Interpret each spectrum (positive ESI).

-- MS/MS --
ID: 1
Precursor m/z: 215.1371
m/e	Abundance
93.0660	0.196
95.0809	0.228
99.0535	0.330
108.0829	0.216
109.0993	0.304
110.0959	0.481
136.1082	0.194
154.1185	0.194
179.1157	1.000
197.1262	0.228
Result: [M+H]+ of C10H18N2O3; best candidate, uncertain: Dethiobiotin, CC1NC(=O)NC1CCCCCC(=O)O. Retention 197 s.
Possible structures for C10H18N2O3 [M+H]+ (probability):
Dethiobiotin, CC1NC(=O)NC1CCCCCC(=O)O: 0.61
none of these: 0.39
Peak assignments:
93.0660 C2H9N2O2+
99.0535 C4H7N2O+
109.0993 C8H13+
110.0959 C7H12N+
179.1157 C10H15N2O+
197.1262 C10H17N2O2+

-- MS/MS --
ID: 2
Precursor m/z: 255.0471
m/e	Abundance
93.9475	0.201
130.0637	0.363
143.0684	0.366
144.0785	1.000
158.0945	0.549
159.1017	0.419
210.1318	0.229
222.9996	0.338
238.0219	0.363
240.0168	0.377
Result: Likely formula C11H15BrN2 ([M+H]+, ion C11H16BrN2+). Much of the strong signal is not assigned to this ion. Retention 204 s.

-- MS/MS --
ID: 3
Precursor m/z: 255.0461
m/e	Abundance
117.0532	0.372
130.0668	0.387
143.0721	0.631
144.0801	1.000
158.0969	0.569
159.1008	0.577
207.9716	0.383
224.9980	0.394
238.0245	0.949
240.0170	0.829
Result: Tentative composition C11H16BrN2+. Much of the strong signal is not assigned to this ion. Retention 207 s.

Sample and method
MS platform: maXis
Sample metadata: dose: 10 µM; run type: standard; extract: methanol
Dataset: NIH Pharmacologically Active Library
